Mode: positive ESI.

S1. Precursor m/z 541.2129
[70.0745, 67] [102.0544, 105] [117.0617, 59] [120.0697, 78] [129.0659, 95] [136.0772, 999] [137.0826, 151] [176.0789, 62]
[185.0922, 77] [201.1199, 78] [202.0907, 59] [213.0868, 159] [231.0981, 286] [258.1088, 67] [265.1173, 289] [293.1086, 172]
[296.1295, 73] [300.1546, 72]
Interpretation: By mass alone: 129.0659 C5H9N2O2+, 102.0544 C4H8NO2+. Formula: undetermined. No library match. It comes off at 1.3 min.

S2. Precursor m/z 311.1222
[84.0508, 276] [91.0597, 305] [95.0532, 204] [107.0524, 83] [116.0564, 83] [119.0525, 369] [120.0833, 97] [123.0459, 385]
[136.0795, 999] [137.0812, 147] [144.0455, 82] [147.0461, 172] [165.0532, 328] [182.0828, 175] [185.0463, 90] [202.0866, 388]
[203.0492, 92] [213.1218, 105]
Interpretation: Ion formula C14H19N2O6+; adduct and structure open. Much of the strong signal is not assigned to this ion. It comes off at 1.3 min.

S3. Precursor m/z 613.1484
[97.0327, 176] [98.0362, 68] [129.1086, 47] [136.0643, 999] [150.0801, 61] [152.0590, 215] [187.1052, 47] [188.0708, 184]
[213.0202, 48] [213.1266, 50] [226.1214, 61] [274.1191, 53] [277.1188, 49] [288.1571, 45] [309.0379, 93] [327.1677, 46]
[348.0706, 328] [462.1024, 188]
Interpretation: [M+H]+ of C20H25N10O11P; a weak lead is Nc1nc2c(ncn2C2OC(CO)C(O)C2OP(=O)(O)OCC2OC(n3cnc4c(N)ncnc43)C(O)C2O)c(=O)[nH]1 or something close to it. It comes off at 2.3 min.
Candidates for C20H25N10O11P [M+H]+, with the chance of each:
- Nc1nc2c(ncn2C2OC(COP(=O)(O)OC3C(CO)OC(n4cnc5c(N)ncnc54)C3O)C(O)C2O)c(=O)[nH]1 (0.20)
- Nc1nc2c(ncn2C2OC(CO)C(OP(=O)(O)OCC3OC(n4cnc5c(N)ncnc54)C(O)C3O)C2O)c(=O)[nH]1 (0.17)
- Nc1nc2c(ncn2C2OC(CO)C(O)C2OP(=O)(O)OCC2OC(n3cnc4c(N)ncnc43)C(O)C2O)c(=O)[nH]1 (0.16)
- COC1OC(n2cnc3c(=O)[nH]c(N)nc32)C(O)C1OP(=O)(O)OCC1OC(n2cnc3c(N)ncnc32)C(O)C1O (0.04)
- COC1OC(n2cnc3c(N)ncnc32)C(O)C1OP(=O)(O)OCC1OC(n2cnc3c(=O)[nH]c(N)nc32)C(O)C1O (0.03)
- something else (0.40)

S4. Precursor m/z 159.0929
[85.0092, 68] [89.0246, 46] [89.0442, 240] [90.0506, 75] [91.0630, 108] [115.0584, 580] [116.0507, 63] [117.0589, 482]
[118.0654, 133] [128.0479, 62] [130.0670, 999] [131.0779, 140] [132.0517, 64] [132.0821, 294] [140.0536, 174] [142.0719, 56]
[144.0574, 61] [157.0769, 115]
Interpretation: Ion C10H11N2+, likely [M+H]+ of C10H10N2; structure open. Much of the strong signal is not assigned to this ion. It comes off at 2.1 min.

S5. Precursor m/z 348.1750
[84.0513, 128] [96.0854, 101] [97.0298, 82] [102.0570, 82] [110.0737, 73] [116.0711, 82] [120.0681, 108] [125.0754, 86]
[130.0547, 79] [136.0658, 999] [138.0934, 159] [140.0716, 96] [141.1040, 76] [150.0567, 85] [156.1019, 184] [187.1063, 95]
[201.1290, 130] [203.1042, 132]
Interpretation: By mass alone: 140.0716 C7H10NO2+, 116.0711 C5H10NO2+. Formula: undetermined. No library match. It comes off at 1.0 min.

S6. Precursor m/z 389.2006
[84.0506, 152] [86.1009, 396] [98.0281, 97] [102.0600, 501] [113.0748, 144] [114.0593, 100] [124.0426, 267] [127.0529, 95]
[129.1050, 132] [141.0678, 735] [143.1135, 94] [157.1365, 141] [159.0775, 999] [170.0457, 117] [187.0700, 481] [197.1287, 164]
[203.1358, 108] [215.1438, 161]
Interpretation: Tentative composition C16H29N4O7+. Much of the strong signal is not assigned to this ion. It comes off at 2.0 min.

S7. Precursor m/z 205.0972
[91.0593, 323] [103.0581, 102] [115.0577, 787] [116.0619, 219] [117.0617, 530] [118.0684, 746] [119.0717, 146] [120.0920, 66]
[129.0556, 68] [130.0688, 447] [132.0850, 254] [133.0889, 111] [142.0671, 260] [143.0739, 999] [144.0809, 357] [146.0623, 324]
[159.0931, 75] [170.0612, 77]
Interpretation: By mass alone: 144.0809 C10H10N+, 129.0556 C6H9O3+. Formula: undetermined. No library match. It comes off at 2.1 min.

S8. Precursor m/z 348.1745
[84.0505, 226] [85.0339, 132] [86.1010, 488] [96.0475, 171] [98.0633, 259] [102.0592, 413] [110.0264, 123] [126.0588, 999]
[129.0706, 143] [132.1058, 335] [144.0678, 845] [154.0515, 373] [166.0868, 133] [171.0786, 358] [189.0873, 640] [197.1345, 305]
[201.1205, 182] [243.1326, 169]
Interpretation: Tentative composition C14H26N3O7+. It comes off at 2.1 min.

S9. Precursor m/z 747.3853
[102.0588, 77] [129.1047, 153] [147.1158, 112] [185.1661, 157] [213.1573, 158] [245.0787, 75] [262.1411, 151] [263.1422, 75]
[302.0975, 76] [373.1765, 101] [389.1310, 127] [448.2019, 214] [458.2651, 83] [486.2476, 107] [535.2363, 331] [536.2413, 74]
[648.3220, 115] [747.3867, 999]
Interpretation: Ion C31H55N8O13+, likely [M+H]+ of C31H54N8O13; structure open. A better scan would help confirm this. It comes off at 1.9 min.
Candidates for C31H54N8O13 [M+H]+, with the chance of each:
- CC(C)CC(NC(=O)C(N)C(C)C)C(=O)NC(CO)C(=O)NCC(=O)NC(CCC(=O)O)C(=O)NC(CC(=O)O)C(=O)NC(CCCCN)C(=O)O (0.28)
- CCC(C)C(NC(=O)C(N)C(C)C)C(=O)NC(CO)C(=O)NCC(=O)NC(CCC(=O)O)C(=O)NC(CC(=O)O)C(=O)NC(CCCCN)C(=O)O (in silico) (0.06)
- CC(C)CC(NC(=O)C(N)C(C)C)C(=O)NC(CO)C(=O)NC(C)C(=O)NC(CC(=O)O)C(=O)NC(CC(=O)O)C(=O)NC(CCCCN)C(=O)O (0.03)
- something else (0.63)
Fragment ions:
- 747.3867: C31H55N8O13+ precursor
- 648.3220: C26H46N7O12+
- 535.2363: C20H35N6O11+
- 458.2651: C25H36N3O5+
- 245.0787: C10H9N6O2+
- 185.1661: C10H21N2O+

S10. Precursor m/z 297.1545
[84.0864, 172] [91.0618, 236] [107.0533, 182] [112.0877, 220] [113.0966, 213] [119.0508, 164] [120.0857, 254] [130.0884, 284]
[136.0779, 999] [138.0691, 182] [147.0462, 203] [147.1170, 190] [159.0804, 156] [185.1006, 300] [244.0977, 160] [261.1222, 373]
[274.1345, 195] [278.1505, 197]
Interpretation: By mass alone: 113.0966 C7H13O+. Formula: undetermined. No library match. It comes off at 2.1 min.

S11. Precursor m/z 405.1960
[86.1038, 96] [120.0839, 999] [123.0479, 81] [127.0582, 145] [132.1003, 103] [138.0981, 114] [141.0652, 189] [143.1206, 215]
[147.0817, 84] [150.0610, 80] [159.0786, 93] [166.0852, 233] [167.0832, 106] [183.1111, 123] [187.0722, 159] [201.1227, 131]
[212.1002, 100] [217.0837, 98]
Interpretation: Formula: undetermined. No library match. It comes off at 1.1 min.

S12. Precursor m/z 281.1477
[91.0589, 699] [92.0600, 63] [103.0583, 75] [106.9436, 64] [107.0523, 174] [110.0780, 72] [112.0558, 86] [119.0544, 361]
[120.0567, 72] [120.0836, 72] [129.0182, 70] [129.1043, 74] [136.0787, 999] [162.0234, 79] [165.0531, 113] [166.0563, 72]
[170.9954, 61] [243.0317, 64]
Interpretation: Ion C14H21N2O4+, likely [M+H]+ of C14H20N2O4; structure open. Much of the strong signal is not assigned to this ion. It comes off at 1.5 min.

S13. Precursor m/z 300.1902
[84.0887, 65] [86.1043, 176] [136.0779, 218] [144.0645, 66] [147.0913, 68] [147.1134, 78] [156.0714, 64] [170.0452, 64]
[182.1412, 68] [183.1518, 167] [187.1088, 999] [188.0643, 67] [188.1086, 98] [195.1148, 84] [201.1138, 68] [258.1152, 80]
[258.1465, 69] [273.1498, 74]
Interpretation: Ion C14H26N3O4+, likely [M+H]+ of C14H25N3O4; structure open. A better scan would help confirm this. It comes off at 2.2 min.
Candidates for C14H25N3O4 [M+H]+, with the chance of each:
- Leu-Pro-Ala, CC(C)CC(N)C(=O)N1CCCC1C(=O)NC(C)C(=O)O (0.16)
- Ile-Ala-Pro, CCC(C)C(N)C(=O)NC(C)C(=O)N1CCCC1C(=O)O (0.07)
- Ile-Pro-Ala, CCC(C)C(N)C(=O)N1CCCC1C(=O)NC(C)C(=O)O (0.05)
- something else (0.72)
Fragment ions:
- 187.1088: C8H15N2O3+
- 170.0452: C7H8NO4+
- 147.1134: C6H15N2O2+
- 147.0913: C9H11N2+

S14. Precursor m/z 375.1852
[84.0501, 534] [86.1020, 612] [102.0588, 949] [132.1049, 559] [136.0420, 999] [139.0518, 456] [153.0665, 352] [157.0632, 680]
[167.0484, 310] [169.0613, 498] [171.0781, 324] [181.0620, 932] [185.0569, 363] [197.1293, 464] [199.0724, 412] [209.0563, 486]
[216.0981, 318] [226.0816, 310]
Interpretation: Ion C15H27N4O7+, likely [M+H]+ of C15H26N4O7; structure open. It comes off at 2.1 min.

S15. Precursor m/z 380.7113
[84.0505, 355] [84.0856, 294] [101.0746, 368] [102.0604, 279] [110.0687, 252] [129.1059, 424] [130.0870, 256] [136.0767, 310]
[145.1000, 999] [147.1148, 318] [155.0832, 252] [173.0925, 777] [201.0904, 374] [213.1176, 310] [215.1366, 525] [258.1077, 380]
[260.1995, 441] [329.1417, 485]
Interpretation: By mass alone: 173.0925 C7H13N2O3+, 136.0767 C8H10NO+, 130.0870 C6H12NO2+. Possible markers: 136.0767 (tyrosine immonium). Formula: undetermined. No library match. It comes off at 2.3 min.

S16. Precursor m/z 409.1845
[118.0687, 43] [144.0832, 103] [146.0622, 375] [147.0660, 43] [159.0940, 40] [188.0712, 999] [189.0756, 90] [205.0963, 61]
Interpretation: Ion formula C22H25N4O4+; adduct and structure open. A better scan would help confirm this. It comes off at 2.1 min.
Candidates, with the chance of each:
- Tryptophan, NC(Cc1c[nH]c2ccccc12)C(=O)O as [2M+H]+ (0.30)
- NCC(=O)NC(Cc1ccccc1)C(=O)NC(Cc1c[nH]c2ccccc12)C(=O)O as [M+H]+ (0.05)
- NC(Cc1ccccc1)C(=O)NCC(=O)NC(Cc1c[nH]c2ccccc12)C(=O)O as [M+H]+ (0.03)
- something else (0.62)
Fragment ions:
- 188.0712: C11H10NO2+

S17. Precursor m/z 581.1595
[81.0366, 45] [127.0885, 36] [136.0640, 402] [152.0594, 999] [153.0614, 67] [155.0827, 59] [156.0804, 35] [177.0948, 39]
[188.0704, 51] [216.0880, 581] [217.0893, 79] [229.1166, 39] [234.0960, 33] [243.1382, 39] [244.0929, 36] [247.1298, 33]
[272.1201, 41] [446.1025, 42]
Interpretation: [M+H]+ of C20H25N10O9P; a weak lead is Nc1nc2c(ncn2C2CC(O)C(COP(=O)(O)OCC3OC(n4cnc5c(N)ncnc54)CC3O)O2)c(=O)[nH]1 or something close to it. It comes off at 2.3 min.
Candidates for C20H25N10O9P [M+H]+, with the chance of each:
- Nc1nc2c(ncn2C2CC(O)C(COP(=O)(O)OC3CC(n4cnc5c(N)ncnc54)OC3CO)O2)c(=O)[nH]1 (0.25)
- Nc1nc2c(ncn2C2CC(O)C(COP(=O)(O)OCC3OC(n4cnc5c(N)ncnc54)CC3O)O2)c(=O)[nH]1 (0.20)
- Nc1nc2c(ncn2C2CC(OP(=O)(O)OCC3OC(n4cnc5c(N)ncnc54)CC3O)C(CO)O2)c(=O)[nH]1 (0.06)
- Nc1nc2c(ncn2C2OC(CO)CC2OP(=O)(O)OCC2OC(n3cnc4c(N)ncnc43)CC2O)c(=O)[nH]1 (0.04)
- something else (0.45)

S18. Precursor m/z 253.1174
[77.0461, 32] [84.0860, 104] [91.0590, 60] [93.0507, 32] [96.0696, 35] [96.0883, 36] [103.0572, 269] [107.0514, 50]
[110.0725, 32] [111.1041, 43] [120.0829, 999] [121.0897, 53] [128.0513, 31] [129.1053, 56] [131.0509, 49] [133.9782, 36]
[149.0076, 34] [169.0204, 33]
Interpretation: Ion formula C12H17N2O4+; adduct and structure open. Much of the strong signal is not assigned to this ion. It comes off at 1.6 min.

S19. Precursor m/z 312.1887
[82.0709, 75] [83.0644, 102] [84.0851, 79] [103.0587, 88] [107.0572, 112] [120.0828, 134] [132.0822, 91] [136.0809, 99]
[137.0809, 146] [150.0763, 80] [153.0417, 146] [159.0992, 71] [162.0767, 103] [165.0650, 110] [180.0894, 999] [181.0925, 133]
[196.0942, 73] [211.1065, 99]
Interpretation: Formula: undetermined. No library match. It comes off at 2.3 min.

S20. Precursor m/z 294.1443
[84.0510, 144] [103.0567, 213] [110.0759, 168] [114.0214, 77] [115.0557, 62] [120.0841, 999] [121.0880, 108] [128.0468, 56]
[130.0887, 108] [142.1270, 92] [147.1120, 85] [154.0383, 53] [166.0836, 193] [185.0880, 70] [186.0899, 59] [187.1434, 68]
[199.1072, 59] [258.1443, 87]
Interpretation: Ion formula C14H20N3O4+; adduct and structure open. A better scan would help confirm this. Much of the strong signal is not assigned to this ion. It comes off at 2.0 min.

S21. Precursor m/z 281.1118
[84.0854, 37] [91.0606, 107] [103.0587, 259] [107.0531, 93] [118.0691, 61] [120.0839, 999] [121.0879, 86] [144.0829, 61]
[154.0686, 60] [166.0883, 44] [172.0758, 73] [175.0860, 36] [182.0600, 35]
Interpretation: Ion formula C13H17N2O5+; adduct and structure open. A better scan would help confirm this. Much of the strong signal is not assigned to this ion. It comes off at 2.1 min.

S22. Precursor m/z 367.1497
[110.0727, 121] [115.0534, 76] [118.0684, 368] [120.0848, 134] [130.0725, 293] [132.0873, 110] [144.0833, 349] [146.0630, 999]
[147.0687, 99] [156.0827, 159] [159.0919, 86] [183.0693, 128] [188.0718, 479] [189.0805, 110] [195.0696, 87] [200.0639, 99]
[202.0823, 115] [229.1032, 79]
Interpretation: Tentative composition C17H23N2O7+. A better scan would help confirm this. Much of the strong signal is not assigned to this ion. It comes off at 2.2 min.

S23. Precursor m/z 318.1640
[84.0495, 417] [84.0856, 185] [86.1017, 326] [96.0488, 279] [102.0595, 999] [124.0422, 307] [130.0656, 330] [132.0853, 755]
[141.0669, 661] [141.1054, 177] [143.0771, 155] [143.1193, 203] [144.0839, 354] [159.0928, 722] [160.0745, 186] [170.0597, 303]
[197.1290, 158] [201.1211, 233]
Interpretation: Tentative composition C13H24N3O6+. This spectrum alone may not be enough to confirm it. It comes off at 2.0 min.

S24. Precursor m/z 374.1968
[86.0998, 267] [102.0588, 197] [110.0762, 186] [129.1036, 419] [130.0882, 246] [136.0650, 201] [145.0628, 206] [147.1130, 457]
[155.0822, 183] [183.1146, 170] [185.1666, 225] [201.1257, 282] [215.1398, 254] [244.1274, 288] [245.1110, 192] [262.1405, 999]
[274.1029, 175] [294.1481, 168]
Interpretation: By mass alone: 147.1130 C6H15N2O2+. Formula: undetermined. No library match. It comes off at 1.7 min.

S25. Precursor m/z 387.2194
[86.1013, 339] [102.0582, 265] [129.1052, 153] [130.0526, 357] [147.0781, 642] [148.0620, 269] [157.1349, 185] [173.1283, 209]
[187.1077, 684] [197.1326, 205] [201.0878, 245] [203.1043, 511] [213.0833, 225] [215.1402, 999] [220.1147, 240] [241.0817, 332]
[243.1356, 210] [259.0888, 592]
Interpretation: By mass alone: 148.0620 C6H6N5+. Formula: undetermined. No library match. It comes off at 1.3 min.

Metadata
Organism or sample type: Mus musculus
MS platform: maXis 4G
Run details: extract: methanol-water (7:3); treatment: taurocholic acid gavage; material: jejunum
Title: Bile acids gavage experiment
MassIVE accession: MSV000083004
